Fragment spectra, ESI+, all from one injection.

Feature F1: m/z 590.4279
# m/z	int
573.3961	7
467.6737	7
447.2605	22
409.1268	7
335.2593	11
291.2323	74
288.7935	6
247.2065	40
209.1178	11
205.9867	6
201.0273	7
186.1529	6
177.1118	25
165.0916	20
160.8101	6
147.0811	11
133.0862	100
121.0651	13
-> [M+NH4]+ of C31H56O9; a weak lead is CCCCCCCCCc1ccc(OCCOCCOCCOCCOCCOCCOCCOCCO)cc1 or something close to it. Retention time: 322 s.
Ranked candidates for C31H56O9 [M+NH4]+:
- CCCCCCCCCc1ccc(OCCOCCOCCOCCOCCOCCOCCOCCO)cc1, p=0.29
- CCC(C)CCC(CC)c1ccc(OCCOCCOCCOCCOCCOCCOCCOCCO)cc1, p=0.04
- CCCCCCC(C)(C)c1ccc(OCCOCCOCCOCCOCCOCCOCCOCCO)cc1, p=0.04
- CCCCC(CCCC)c1ccc(OCCOCCOCCOCCOCCOCCOCCOCCO)cc1, p=0.03
- something else, p=0.60

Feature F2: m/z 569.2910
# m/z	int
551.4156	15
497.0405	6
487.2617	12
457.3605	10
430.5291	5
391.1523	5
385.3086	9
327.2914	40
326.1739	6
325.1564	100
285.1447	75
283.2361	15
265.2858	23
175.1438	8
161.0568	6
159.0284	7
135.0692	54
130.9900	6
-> Best ion formula, uncertain: C36H41O6+. This scan alone may not settle the call. Some main peaks are unassigned, so the spectrum may be mixed. Retention time: 330 s.

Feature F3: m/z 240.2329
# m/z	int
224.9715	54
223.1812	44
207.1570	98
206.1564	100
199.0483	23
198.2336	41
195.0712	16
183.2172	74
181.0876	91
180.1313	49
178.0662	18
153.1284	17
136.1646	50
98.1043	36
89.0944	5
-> Best ion formula, uncertain: C15H30NO+. This scan alone may not settle the call. Some main peaks are unassigned, so the spectrum may be mixed. Retention time: 316 s.

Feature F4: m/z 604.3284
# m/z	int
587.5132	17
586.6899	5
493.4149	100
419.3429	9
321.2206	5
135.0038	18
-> The ion is C36H46NO7+. This scan alone may not settle the call. Some main peaks are unassigned, so the spectrum may be mixed. Retention time: 267 s.

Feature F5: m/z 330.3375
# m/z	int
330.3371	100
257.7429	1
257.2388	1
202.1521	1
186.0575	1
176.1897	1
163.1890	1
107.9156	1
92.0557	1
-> Best ion formula, uncertain: C20H44NO2+. Retention time: 328 s.

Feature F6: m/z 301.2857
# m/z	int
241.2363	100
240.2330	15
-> Ion C17H37N2O2+, likely [M+H]+ of C17H36N2O2; structure open. Some main peaks are unassigned, so the spectrum may be mixed. Retention time: 316 s.

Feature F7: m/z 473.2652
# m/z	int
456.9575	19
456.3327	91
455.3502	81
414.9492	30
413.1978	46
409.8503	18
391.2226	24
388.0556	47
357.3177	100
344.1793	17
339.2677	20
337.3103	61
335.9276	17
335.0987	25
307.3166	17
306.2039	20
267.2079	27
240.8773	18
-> Best ion formula, uncertain: C26H37N2O6+. This scan alone may not settle the call. Some main peaks are unassigned, so the spectrum may be mixed. Retention time: 315 s.

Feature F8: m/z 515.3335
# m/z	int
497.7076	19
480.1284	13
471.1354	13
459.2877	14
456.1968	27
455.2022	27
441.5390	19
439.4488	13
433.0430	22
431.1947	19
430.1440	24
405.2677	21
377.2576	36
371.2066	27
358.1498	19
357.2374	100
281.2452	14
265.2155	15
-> Best ion formula, uncertain: C26H47N2O8+. Another ion of the same compound would help confirm this. Some main peaks are unassigned, so the spectrum may be mixed. Retention time: 294 s.

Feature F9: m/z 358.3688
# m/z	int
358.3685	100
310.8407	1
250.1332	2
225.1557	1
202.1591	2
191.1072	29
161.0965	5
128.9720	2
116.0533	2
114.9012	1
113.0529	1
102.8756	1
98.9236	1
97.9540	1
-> Best ion formula, uncertain: C22H48NO2+. Retention time: 249 s.

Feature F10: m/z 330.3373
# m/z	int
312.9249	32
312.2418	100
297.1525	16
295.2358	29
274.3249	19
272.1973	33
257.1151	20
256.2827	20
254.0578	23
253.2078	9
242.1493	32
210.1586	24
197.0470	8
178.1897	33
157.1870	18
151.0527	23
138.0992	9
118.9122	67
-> Best ion formula, uncertain: C20H44NO2+. Some main peaks are unassigned, so the spectrum may be mixed. Retention time: 263 s.

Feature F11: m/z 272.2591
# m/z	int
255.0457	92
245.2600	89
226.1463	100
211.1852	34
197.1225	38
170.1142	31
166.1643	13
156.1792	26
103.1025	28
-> The ion is C16H34NO2+. Some main peaks are unassigned, so the spectrum may be mixed. Retention time: 278 s.

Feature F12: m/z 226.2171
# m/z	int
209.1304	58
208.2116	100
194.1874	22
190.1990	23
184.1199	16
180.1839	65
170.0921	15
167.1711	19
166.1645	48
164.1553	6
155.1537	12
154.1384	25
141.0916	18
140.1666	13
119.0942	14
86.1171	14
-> Best ion formula, uncertain: C14H28NO+. Another ion of the same compound would help confirm this. Some main peaks are unassigned, so the spectrum may be mixed. Retention time: 257 s.

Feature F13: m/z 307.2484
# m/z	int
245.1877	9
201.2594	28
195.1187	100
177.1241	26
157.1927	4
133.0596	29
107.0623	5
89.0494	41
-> Best ion formula, uncertain: C16H35O5+. Some main peaks are unassigned, so the spectrum may be mixed. Retention time: 293 s.

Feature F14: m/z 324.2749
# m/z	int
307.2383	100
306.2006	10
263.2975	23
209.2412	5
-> Best ion formula, uncertain: C16H38NO5+. Another ion of the same compound would help confirm this. Retention time: 295 s.

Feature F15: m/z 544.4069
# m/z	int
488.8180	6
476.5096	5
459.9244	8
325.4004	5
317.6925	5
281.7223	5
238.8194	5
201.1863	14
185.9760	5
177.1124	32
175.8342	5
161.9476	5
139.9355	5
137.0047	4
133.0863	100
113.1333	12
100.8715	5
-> Best ion formula, uncertain: C26H58NO10+. Another ion of the same compound would help confirm this. Retention time: 267 s.

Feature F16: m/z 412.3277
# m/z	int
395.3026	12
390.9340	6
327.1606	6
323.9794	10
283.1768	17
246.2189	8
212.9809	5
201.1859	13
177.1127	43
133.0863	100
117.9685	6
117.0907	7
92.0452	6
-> [M+NH4]+ of C20H42O7; best candidate, uncertain: CCCCCCCCOCCOCCOCCOCCOCCOCCO. Likely class: Organooxygen compounds. Retention time: 290 s.
Ranked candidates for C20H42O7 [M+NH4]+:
- CCCCCCCCOCCOCCOCCOCCOCCOCCO, p=0.52
- something else, p=0.48

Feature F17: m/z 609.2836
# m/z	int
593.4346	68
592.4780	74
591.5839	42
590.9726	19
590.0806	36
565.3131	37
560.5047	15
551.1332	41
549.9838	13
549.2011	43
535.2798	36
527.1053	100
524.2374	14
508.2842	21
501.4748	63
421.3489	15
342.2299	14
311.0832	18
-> The ion is C36H42NaO7+. Another ion of the same compound would help confirm this. Some main peaks are unassigned, so the spectrum may be mixed. Retention time: 264 s.

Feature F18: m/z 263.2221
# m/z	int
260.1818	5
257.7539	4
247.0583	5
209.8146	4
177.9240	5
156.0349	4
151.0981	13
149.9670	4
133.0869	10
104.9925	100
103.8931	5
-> The ion is C14H31O4+. This scan alone may not settle the call. Some main peaks are unassigned, so the spectrum may be mixed. Retention time: 303 s.

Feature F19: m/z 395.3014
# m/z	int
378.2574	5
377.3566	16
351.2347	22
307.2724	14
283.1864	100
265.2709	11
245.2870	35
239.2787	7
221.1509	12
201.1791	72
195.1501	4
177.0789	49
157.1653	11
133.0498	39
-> Best ion formula, uncertain: C20H43O7+. This scan alone may not settle the call. Some main peaks are unassigned, so the spectrum may be mixed. Retention time: 284 s.

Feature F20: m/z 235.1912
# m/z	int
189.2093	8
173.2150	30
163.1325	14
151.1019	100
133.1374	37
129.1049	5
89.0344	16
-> Best ion formula, uncertain: C12H27O4+. This scan alone may not settle the call. Some main peaks are unassigned, so the spectrum may be mixed. Retention time: 231 s.

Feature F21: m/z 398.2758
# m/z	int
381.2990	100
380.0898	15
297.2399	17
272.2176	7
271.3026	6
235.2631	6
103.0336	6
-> Best ion formula, uncertain: C18H40NO8+. This scan alone may not settle the call. Some main peaks are unassigned, so the spectrum may be mixed. Retention time: 249 s.

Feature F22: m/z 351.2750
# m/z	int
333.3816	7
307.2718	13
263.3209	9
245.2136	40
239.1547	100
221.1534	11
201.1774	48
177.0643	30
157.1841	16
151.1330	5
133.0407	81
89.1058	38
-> The ion is C18H39O6+. This scan alone may not settle the call. Some main peaks are unassigned, so the spectrum may be mixed. Retention time: 289 s.

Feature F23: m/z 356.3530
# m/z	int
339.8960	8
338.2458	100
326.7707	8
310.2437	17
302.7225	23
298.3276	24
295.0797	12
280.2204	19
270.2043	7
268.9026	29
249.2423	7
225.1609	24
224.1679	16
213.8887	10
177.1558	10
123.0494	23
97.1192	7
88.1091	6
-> The ion is C22H46NO2+. Some main peaks are unassigned, so the spectrum may be mixed. Retention time: 273 s.

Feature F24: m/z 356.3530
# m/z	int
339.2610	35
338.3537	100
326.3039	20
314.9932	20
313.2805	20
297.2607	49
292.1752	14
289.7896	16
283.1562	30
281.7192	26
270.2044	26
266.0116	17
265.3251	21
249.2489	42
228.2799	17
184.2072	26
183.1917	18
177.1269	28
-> Best ion formula, uncertain: C22H46NO2+. Some main peaks are unassigned, so the spectrum may be mixed. Retention time: 312 s.

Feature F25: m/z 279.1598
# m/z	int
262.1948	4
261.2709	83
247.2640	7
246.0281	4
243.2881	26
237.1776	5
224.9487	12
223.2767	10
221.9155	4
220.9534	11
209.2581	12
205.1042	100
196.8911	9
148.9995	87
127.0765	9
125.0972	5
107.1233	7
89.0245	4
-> The ion is C16H23O4+. This scan alone may not settle the call. Some main peaks are unassigned, so the spectrum may be mixed. Retention time: 236 s.

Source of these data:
Organism: Homo sapiens
MS platform: LTQ Orbitrap Velos
Sample: treatment: viral protein orf8 plasmid; strain: HEK293T; material: cells; time: 48 h
Project: A global lipid map reveals host dependency factors conserved across SARS-CoV-2 variants
Accession: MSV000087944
